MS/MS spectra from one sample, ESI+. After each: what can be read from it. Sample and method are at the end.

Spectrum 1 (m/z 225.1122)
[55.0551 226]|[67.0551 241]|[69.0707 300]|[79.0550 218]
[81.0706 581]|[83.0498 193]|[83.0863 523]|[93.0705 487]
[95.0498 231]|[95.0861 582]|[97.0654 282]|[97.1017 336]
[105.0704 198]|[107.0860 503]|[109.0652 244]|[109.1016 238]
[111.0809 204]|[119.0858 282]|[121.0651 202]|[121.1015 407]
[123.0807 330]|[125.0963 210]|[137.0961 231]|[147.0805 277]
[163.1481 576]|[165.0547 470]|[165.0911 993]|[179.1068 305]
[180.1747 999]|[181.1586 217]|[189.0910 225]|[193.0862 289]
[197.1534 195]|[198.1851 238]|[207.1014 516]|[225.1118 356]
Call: Likely formula C12H16O4 ([M+H]+, ion C12H17O4+). RT 442 s.
Peak formulas, by exact mass: 225.1118 = C12H17O4+ (precursor) | 207.1014 = C12H15O3+ | 193.0862 = C11H13O3+ | 189.0910 = C12H13O2+ | 179.1068 = C11H15O2+ | 165.0911 = C10H13O2+ | 165.0547 = C9H9O3+ | 147.0805 = C10H11O+ | 137.0961 = C9H13O+ | 125.0963 = C8H13O+ | 121.0651 = C8H9O+ | 119.0858 = C9H11+ | 111.0809 = C7H11O+ | 109.1016 = C8H13+ | 109.0652 = C7H9O+ | 107.0860 = C8H11+ | 105.0704 = C8H9+ | 97.1017 = C7H13+ | 97.0654 = C6H9O+ | 95.0861 = C7H11+ | 95.0498 = C6H7O+ | 93.0705 = C7H9+ | 83.0863 = C6H11+ | 83.0498 = C5H7O+ | 81.0706 = C6H9+ | 79.0550 = C6H7+ | 69.0707 = C5H9+ | 67.0551 = C5H7+ | 55.0551 = C4H7+

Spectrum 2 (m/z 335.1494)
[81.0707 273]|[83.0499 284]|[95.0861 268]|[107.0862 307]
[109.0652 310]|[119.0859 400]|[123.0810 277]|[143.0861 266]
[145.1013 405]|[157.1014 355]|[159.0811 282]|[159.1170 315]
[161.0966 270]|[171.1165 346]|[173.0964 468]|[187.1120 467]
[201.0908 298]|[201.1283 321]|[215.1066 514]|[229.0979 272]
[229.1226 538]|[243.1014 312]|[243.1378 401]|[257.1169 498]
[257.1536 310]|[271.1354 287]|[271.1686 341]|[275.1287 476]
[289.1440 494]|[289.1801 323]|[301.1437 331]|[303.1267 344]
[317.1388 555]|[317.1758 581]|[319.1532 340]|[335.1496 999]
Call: The ion is C18H23O6+. RT 444 s.
Peak formulas, by exact mass: 335.1496 = C18H23O6+ (precursor) | 317.1388 = C18H21O5+ | 289.1440 = C17H21O4+ | 275.1287 = C16H19O4+ | 271.1354 = C17H19O3+ | 257.1536 = C17H21O2+ | 257.1169 = C16H17O3+ | 243.1378 = C16H19O2+ | 243.1014 = C15H15O3+ | 229.1226 = C15H17O2+ | 215.1066 = C14H15O2+ | 201.1283 = C14H17O+ | 201.0908 = C13H13O2+ | 187.1120 = C13H15O+ | 173.0964 = C12H13O+ | 171.1165 = C13H15+ | 161.0966 = C11H13O+ | 159.1170 = C12H15+ | 159.0811 = C11H11O+ | 157.1014 = C12H13+ | 145.1013 = C11H13+ | 143.0861 = C11H11+ | 119.0859 = C9H11+ | 109.0652 = C7H9O+ | 107.0862 = C8H11+ | 95.0861 = C7H11+ | 83.0499 = C5H7O+ | 81.0707 = C6H9+

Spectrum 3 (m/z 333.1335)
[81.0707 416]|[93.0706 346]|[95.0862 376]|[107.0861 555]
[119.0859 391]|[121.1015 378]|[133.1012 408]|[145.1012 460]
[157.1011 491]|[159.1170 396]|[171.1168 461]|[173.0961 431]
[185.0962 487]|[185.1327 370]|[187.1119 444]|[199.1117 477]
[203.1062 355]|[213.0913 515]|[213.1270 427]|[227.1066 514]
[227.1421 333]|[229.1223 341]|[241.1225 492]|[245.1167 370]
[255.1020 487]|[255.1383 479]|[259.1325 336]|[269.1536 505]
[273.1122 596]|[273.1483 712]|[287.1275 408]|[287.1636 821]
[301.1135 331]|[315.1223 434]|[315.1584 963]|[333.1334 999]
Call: The ion is C18H21O6+. Possibly formed in the source. RT 444 s.
Peak formulas, by exact mass: 333.1334 = C18H21O6+ (precursor) | 315.1223 = C18H19O5+ | 287.1275 = C17H19O4+ | 273.1122 = C16H17O4+ | 259.1325 = C16H19O3+ | 255.1383 = C17H19O2+ | 255.1020 = C16H15O3+ | 241.1225 = C16H17O2+ | 229.1223 = C15H17O2+ | 227.1066 = C15H15O2+ | 213.1270 = C15H17O+ | 213.0913 = C14H13O2+ | 199.1117 = C14H15O+ | 187.1119 = C13H15O+ | 185.1327 = C14H17+ | 185.0962 = C13H13O+ | 173.0961 = C12H13O+ | 171.1168 = C13H15+ | 159.1170 = C12H15+ | 157.1011 = C12H13+ | 145.1012 = C11H13+ | 119.0859 = C9H11+ | 107.0861 = C8H11+ | 95.0862 = C7H11+ | 93.0706 = C7H9+ | 81.0707 = C6H9+

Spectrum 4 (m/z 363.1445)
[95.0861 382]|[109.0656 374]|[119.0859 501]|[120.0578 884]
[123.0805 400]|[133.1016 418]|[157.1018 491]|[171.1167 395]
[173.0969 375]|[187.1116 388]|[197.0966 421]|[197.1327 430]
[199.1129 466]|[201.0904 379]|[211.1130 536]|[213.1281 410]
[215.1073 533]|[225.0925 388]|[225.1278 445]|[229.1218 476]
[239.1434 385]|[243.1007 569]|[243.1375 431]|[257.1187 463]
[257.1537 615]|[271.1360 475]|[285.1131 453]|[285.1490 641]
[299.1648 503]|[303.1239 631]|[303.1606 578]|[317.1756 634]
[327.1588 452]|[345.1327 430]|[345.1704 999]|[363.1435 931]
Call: Likely formula C19H22O7 ([M+H]+, ion C19H23O7+). RT 445 s.
Peak formulas, by exact mass: 363.1435 = C19H23O7+ (precursor) | 345.1327 = C19H21O6+ | 303.1239 = C17H19O5+ | 285.1490 = C18H21O3+ | 285.1131 = C17H17O4+ | 257.1537 = C17H21O2+ | 257.1187 = C16H17O3+ | 243.1375 = C16H19O2+ | 239.1434 = C17H19O+ | 225.1278 = C16H17O+ | 225.0925 = C15H13O2+ | 215.1073 = C14H15O2+ | 213.1281 = C15H17O+ | 211.1130 = C15H15O+ | 199.1129 = C14H15O+ | 197.1327 = C15H17+ | 197.0966 = C14H13O+ | 187.1116 = C13H15O+ | 173.0969 = C12H13O+ | 171.1167 = C13H15+ | 157.1018 = C12H13+ | 120.0578 = C8H8O+• | 119.0859 = C9H11+ | 109.0656 = C7H9O+ | 95.0861 = C7H11+
Possible structures for C19H22O7 [M+H]+ (probability): Nagilactone C, CC(C)c1oc(=O)cc2c1C(O)C1OC(=O)C3(C)C(O)C4OC4C2(C)C13 (14%) | CC1C(=O)OC2CC34C5OC(=O)C3(OC3OC(=O)C(C)C34C(C)C5C)C21 (4%) | not listed (82%)

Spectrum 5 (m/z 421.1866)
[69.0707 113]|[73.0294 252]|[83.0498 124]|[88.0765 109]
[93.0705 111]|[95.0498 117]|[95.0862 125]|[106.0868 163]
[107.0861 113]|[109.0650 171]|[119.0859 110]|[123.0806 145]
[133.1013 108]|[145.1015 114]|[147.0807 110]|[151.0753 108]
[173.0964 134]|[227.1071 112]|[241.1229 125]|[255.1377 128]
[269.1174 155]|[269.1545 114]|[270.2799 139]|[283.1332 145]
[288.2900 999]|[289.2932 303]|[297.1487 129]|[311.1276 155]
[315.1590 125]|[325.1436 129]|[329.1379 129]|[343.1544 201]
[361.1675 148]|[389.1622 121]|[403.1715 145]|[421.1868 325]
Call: Likely formula C22H28O8 ([M+H]+, ion C22H29O8+). RT 445 s.
Peak formulas, by exact mass: 421.1868 = C22H29O8+ (precursor) | 389.1622 = C21H25O7+ | 361.1675 = C20H25O6+ | 343.1544 = C20H23O5+ | 329.1379 = C19H21O5+ | 325.1436 = C20H21O4+ | 315.1590 = C19H23O4+ | 311.1276 = C19H19O4+ | 297.1487 = C19H21O3+ | 283.1332 = C18H19O3+ | 269.1545 = C18H21O2+ | 269.1174 = C17H17O3+ | 255.1377 = C17H19O2+ | 241.1229 = C16H17O2+ | 227.1071 = C15H15O2+ | 173.0964 = C12H13O+ | 151.0753 = C9H11O2+ | 147.0807 = C10H11O+ | 145.1015 = C11H13+ | 119.0859 = C9H11+ | 109.0650 = C7H9O+ | 107.0861 = C8H11+ | 95.0862 = C7H11+ | 95.0498 = C6H7O+ | 93.0705 = C7H9+ | 83.0498 = C5H7O+ | 73.0294 = C3H5O2+ | 69.0707 = C5H9+

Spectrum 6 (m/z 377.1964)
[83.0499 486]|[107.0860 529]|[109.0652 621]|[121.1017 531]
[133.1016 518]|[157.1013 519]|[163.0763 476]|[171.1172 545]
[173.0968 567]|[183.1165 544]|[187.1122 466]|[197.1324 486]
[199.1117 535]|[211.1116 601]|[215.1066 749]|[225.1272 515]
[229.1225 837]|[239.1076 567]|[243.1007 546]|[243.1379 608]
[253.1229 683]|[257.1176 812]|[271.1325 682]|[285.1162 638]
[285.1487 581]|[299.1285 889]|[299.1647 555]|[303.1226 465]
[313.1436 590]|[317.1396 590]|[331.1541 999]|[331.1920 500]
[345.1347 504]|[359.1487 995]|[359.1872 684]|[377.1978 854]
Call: Likely formula C21H28O6 ([M+H]+, ion C21H29O6+). RT 447 s.
Peak formulas, by exact mass: 377.1978 = C21H29O6+ (precursor) | 359.1872 = C21H27O5+ | 331.1920 = C20H27O4+ | 331.1541 = C19H23O5+ | 317.1396 = C18H21O5+ | 313.1436 = C19H21O4+ | 303.1226 = C17H19O5+ | 299.1647 = C19H23O3+ | 299.1285 = C18H19O4+ | 285.1487 = C18H21O3+ | 271.1325 = C17H19O3+ | 257.1176 = C16H17O3+ | 243.1379 = C16H19O2+ | 229.1225 = C15H17O2+ | 225.1272 = C16H17O+ | 215.1066 = C14H15O2+ | 211.1116 = C15H15O+ | 199.1117 = C14H15O+ | 197.1324 = C15H17+ | 187.1122 = C13H15O+ | 183.1165 = C14H15+ | 173.0968 = C12H13O+ | 171.1172 = C13H15+ | 163.0763 = C10H11O2+ | 157.1013 = C12H13+ | 109.0652 = C7H9O+ | 107.0860 = C8H11+ | 83.0499 = C5H7O+

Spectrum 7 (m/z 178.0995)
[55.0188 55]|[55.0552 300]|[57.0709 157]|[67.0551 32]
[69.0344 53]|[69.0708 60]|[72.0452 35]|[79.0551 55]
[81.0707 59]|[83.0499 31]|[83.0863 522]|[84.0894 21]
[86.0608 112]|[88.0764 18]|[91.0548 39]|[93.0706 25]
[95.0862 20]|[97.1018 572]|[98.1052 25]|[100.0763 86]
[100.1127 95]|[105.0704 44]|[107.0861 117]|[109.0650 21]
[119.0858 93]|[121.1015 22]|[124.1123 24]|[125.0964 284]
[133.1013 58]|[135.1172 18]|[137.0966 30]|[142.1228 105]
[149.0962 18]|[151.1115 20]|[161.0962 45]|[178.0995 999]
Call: Likely formula C8H16ClNO ([M+H]+, ion C8H17ClNO+). RT 451 s.
Peak formulas, by exact mass: 178.0995 = C8H17ClNO+ (precursor) | 142.1228 = C8H16NO+ | 124.1123 = C8H14N+ | 100.1127 = C6H14N+ | 100.0763 = C5H10NO+ | 97.1018 = C7H13+ | 93.0706 = C7H9+ | 86.0608 = C4H8NO+ | 83.0863 = C6H11+ | 83.0499 = C5H7O+ | 81.0707 = C6H9+ | 79.0551 = C6H7+ | 72.0452 = C3H6NO+ | 69.0708 = C5H9+ | 69.0344 = C4H5O+ | 67.0551 = C5H7+ | 57.0709 = C4H9+ | 55.0552 = C4H7+ | 55.0188 = C3H3O+
Possible structures for C8H16ClNO [M+H]+ (probability): 8-chlorooctanamide, NC(=O)CCCCCCCCl (34%) | 3-chlorooctanamide, CCCCCC(Cl)CC(N)=O (6%) | not listed (60%)

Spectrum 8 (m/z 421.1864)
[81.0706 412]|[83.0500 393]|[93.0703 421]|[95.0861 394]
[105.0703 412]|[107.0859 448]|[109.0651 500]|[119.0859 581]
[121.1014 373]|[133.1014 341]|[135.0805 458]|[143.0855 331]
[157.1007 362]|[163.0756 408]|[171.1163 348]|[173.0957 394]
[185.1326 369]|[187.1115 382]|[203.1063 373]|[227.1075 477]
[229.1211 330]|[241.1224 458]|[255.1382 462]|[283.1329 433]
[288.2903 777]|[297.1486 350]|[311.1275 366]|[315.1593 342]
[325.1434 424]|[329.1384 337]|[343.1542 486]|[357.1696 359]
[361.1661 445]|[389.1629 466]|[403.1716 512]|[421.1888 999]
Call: Likely formula C22H28O8 ([M+H]+, ion C22H29O8+). RT 456 s.
Peak formulas, by exact mass: 421.1888 = C22H29O8+ (precursor) | 389.1629 = C21H25O7+ | 361.1661 = C20H25O6+ | 357.1696 = C21H25O5+ | 343.1542 = C20H23O5+ | 329.1384 = C19H21O5+ | 325.1434 = C20H21O4+ | 315.1593 = C19H23O4+ | 311.1275 = C19H19O4+ | 297.1486 = C19H21O3+ | 283.1329 = C18H19O3+ | 255.1382 = C17H19O2+ | 241.1224 = C16H17O2+ | 227.1075 = C15H15O2+ | 203.1063 = C13H15O2+ | 187.1115 = C13H15O+ | 185.1326 = C14H17+ | 173.0957 = C12H13O+ | 163.0756 = C10H11O2+ | 143.0855 = C11H11+ | 135.0805 = C9H11O+ | 119.0859 = C9H11+ | 109.0651 = C7H9O+ | 107.0859 = C8H11+ | 105.0703 = C8H9+ | 95.0861 = C7H11+ | 93.0703 = C7H9+ | 83.0500 = C5H7O+ | 81.0706 = C6H9+

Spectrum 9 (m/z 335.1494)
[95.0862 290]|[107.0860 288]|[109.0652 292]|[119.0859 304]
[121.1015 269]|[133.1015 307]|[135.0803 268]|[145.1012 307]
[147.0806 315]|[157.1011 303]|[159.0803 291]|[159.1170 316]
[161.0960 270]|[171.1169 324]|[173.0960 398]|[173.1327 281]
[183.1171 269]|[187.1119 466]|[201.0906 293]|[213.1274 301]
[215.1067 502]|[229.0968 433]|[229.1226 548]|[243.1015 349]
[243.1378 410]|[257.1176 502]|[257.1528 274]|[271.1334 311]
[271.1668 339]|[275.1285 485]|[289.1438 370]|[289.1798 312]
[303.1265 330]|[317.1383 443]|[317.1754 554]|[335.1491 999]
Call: The ion is C18H23O6+. RT 456 s.
Peak formulas, by exact mass: 335.1491 = C18H23O6+ (precursor) | 317.1383 = C18H21O5+ | 289.1438 = C17H21O4+ | 275.1285 = C16H19O4+ | 271.1334 = C17H19O3+ | 257.1176 = C16H17O3+ | 243.1378 = C16H19O2+ | 243.1015 = C15H15O3+ | 229.1226 = C15H17O2+ | 215.1067 = C14H15O2+ | 213.1274 = C15H17O+ | 201.0906 = C13H13O2+ | 187.1119 = C13H15O+ | 183.1171 = C14H15+ | 173.1327 = C13H17+ | 173.0960 = C12H13O+ | 171.1169 = C13H15+ | 161.0960 = C11H13O+ | 159.1170 = C12H15+ | 159.0803 = C11H11O+ | 157.1011 = C12H13+ | 147.0806 = C10H11O+ | 145.1012 = C11H13+ | 135.0803 = C9H11O+ | 119.0859 = C9H11+ | 109.0652 = C7H9O+ | 107.0860 = C8H11+ | 95.0862 = C7H11+

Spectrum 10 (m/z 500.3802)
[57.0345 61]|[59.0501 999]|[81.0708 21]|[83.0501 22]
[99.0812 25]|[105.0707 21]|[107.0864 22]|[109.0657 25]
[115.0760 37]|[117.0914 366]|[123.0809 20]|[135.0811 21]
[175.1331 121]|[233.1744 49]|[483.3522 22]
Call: Tentatively PPG (8), CC(O)COC(C)COC(C)COC(C)COC(C)COC(C)COC(C)COC(C)CO (C24H50O9, [M+NH4]+). Class: Organooxygen compounds. RT 458 s.
Peak formulas, by exact mass: 233.1744 = C12H25O4+ | 175.1331 = C9H19O3+ | 117.0914 = C6H13O2+ | 59.0501 = C3H7O+ | 57.0345 = C3H5O+
Possible structures for C24H50O9 [M+NH4]+ (probability): PPG (8), CC(O)COC(C)COC(C)COC(C)COC(C)COC(C)COC(C)COC(C)CO (70%) | CC(O)COC(C)COC(C)COC(C)COCC(C)OCC(C)OCC(C)OCC(C)O (6%) | not listed (24%)

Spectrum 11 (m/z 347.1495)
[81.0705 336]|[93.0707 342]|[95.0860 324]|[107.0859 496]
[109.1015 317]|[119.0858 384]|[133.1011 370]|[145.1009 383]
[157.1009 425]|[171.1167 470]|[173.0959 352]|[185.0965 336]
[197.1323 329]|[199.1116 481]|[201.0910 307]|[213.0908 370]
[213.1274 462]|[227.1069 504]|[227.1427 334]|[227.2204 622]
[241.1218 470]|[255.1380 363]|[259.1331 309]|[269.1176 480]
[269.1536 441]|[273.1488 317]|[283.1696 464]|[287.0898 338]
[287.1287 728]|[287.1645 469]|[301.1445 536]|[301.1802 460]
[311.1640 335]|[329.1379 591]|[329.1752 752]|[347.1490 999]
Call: Likely formula C19H22O6 ([M+H]+, ion C19H23O6+). RT 458 s.
Peak formulas, by exact mass: 347.1490 = C19H23O6+ (precursor) | 329.1379 = C19H21O5+ | 301.1445 = C18H21O4+ | 287.1287 = C17H19O4+ | 273.1488 = C17H21O3+ | 269.1536 = C18H21O2+ | 269.1176 = C17H17O3+ | 259.1331 = C16H19O3+ | 255.1380 = C17H19O2+ | 241.1218 = C16H17O2+ | 227.1427 = C16H19O+ | 227.1069 = C15H15O2+ | 213.1274 = C15H17O+ | 213.0908 = C14H13O2+ | 201.0910 = C13H13O2+ | 199.1116 = C14H15O+ | 197.1323 = C15H17+ | 185.0965 = C13H13O+ | 173.0959 = C12H13O+ | 171.1167 = C13H15+ | 157.1009 = C12H13+ | 145.1009 = C11H13+ | 119.0858 = C9H11+ | 109.1015 = C8H13+ | 107.0859 = C8H11+ | 95.0860 = C7H11+ | 93.0707 = C7H9+ | 81.0705 = C6H9+

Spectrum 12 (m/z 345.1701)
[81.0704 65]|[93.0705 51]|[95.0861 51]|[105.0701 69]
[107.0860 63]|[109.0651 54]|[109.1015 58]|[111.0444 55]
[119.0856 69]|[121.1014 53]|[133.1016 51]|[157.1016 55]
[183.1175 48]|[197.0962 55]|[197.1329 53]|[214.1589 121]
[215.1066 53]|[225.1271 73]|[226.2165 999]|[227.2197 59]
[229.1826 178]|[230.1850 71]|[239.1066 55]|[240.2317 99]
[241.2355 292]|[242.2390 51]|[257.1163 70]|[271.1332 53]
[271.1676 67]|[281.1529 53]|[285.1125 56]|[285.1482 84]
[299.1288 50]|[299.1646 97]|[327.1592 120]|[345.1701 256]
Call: Likely formula C20H24O5 ([M+H]+, ion C20H25O5+). RT 459 s.

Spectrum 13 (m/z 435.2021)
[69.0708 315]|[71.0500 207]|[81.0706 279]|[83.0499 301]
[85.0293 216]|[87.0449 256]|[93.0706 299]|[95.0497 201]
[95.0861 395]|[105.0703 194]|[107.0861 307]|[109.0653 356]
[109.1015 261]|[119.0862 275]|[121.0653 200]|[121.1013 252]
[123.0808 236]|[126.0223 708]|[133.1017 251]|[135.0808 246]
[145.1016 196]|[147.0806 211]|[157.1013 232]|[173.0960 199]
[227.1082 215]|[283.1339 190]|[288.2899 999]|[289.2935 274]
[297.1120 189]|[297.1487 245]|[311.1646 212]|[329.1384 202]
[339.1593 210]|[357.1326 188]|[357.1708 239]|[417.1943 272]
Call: Likely formula C23H30O8 ([M+H]+, ion C23H31O8+). RT 460 s.
Peak formulas, by exact mass: 417.1943 = C23H29O7+ | 357.1708 = C21H25O5+ | 357.1326 = C20H21O6+ | 339.1593 = C21H23O4+ | 329.1384 = C19H21O5+ | 311.1646 = C20H23O3+ | 297.1487 = C19H21O3+ | 283.1339 = C18H19O3+ | 227.1082 = C15H15O2+ | 173.0960 = C12H13O+ | 157.1013 = C12H13+ | 147.0806 = C10H11O+ | 145.1016 = C11H13+ | 135.0808 = C9H11O+ | 121.0653 = C8H9O+ | 119.0862 = C9H11+ | 109.1015 = C8H13+ | 109.0653 = C7H9O+ | 107.0861 = C8H11+ | 105.0703 = C8H9+ | 95.0861 = C7H11+ | 95.0497 = C6H7O+ | 93.0706 = C7H9+ | 87.0449 = C4H7O2+ | 85.0293 = C4H5O2+ | 83.0499 = C5H7O+ | 81.0706 = C6H9+ | 71.0500 = C4H7O+ | 69.0708 = C5H9+

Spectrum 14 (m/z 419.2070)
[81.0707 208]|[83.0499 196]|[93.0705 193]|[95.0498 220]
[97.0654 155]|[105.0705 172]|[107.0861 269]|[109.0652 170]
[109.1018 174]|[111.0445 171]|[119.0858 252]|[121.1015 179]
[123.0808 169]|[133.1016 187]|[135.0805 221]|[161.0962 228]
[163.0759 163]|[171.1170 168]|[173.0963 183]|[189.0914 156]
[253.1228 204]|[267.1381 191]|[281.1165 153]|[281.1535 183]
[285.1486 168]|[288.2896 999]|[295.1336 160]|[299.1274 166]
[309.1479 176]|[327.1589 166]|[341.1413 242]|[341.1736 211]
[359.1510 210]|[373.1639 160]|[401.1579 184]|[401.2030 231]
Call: Likely formula C23H30O7 ([M+H]+, ion C23H31O7+). RT 462 s.
Peak formulas, by exact mass: 373.1639 = C21H25O6+ | 359.1510 = C20H23O6+ | 341.1413 = C20H21O5+ | 327.1589 = C20H23O4+ | 309.1479 = C20H21O3+ | 299.1274 = C18H19O4+ | 285.1486 = C18H21O3+ | 281.1535 = C19H21O2+ | 267.1381 = C18H19O2+ | 253.1228 = C17H17O2+ | 189.0914 = C12H13O2+ | 173.0963 = C12H13O+ | 171.1170 = C13H15+ | 163.0759 = C10H11O2+ | 161.0962 = C11H13O+ | 135.0805 = C9H11O+ | 119.0858 = C9H11+ | 111.0445 = C6H7O2+ | 109.1018 = C8H13+ | 109.0652 = C7H9O+ | 107.0861 = C8H11+ | 105.0705 = C8H9+ | 97.0654 = C6H9O+ | 95.0498 = C6H7O+ | 93.0705 = C7H9+ | 83.0499 = C5H7O+ | 81.0707 = C6H9+

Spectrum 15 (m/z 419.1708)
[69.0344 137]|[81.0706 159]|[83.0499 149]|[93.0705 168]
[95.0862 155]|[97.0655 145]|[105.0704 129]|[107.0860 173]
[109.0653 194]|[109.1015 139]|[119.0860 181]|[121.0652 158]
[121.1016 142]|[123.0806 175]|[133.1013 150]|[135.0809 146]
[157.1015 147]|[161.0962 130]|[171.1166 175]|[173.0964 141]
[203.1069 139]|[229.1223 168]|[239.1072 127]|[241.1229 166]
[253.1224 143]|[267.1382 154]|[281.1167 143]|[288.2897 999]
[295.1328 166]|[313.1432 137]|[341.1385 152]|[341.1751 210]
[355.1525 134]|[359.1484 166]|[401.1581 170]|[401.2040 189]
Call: Likely formula C22H26O8 ([M+H]+, ion C22H27O8+). RT 464 s.
Peak formulas, by exact mass: 359.1484 = C20H23O6+ | 341.1751 = C21H25O4+ | 341.1385 = C20H21O5+ | 313.1432 = C19H21O4+ | 295.1328 = C19H19O3+ | 281.1167 = C18H17O3+ | 267.1382 = C18H19O2+ | 253.1224 = C17H17O2+ | 241.1229 = C16H17O2+ | 239.1072 = C16H15O2+ | 229.1223 = C15H17O2+ | 203.1069 = C13H15O2+ | 173.0964 = C12H13O+ | 171.1166 = C13H15+ | 161.0962 = C11H13O+ | 157.1015 = C12H13+ | 135.0809 = C9H11O+ | 121.0652 = C8H9O+ | 119.0860 = C9H11+ | 109.1015 = C8H13+ | 109.0653 = C7H9O+ | 107.0860 = C8H11+ | 105.0704 = C8H9+ | 97.0655 = C6H9O+ | 95.0862 = C7H11+ | 93.0705 = C7H9+ | 83.0499 = C5H7O+ | 81.0706 = C6H9+ | 69.0344 = C4H5O+

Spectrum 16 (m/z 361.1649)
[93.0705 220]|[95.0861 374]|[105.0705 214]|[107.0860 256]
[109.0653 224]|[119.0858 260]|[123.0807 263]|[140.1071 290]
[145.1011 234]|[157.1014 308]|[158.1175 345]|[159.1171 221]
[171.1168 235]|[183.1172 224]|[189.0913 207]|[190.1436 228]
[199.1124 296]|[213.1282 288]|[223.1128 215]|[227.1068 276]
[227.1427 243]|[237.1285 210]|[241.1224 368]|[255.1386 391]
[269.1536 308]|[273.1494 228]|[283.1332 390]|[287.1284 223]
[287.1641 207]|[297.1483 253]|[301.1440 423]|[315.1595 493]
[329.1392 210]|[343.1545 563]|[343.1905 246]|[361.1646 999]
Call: Likely formula C20H24O6 ([M+H]+, ion C20H25O6+). RT 465 s.
Peak formulas, by exact mass: 361.1646 = C20H25O6+ (precursor) | 343.1545 = C20H23O5+ | 329.1392 = C19H21O5+ | 315.1595 = C19H23O4+ | 301.1440 = C18H21O4+ | 297.1483 = C19H21O3+ | 287.1641 = C18H23O3+ | 287.1284 = C17H19O4+ | 283.1332 = C18H19O3+ | 273.1494 = C17H21O3+ | 269.1536 = C18H21O2+ | 255.1386 = C17H19O2+ | 241.1224 = C16H17O2+ | 237.1285 = C17H17O+ | 227.1427 = C16H19O+ | 227.1068 = C15H15O2+ | 223.1128 = C16H15O+ | 213.1282 = C15H17O+ | 199.1124 = C14H15O+ | 189.0913 = C12H13O2+ | 183.1172 = C14H15+ | 171.1168 = C13H15+ | 159.1171 = C12H15+ | 157.1014 = C12H13+ | 145.1011 = C11H13+ | 119.0858 = C9H11+ | 109.0653 = C7H9O+ | 107.0860 = C8H11+ | 105.0705 = C8H9+ | 95.0861 = C7H11+ | 93.0705 = C7H9+

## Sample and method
Listed for the study as a whole: Synechococcus, environmental samples
Acquired on: Q Exactive
This injection: method: Pos mode, MS2; material: marine DOM
Dataset: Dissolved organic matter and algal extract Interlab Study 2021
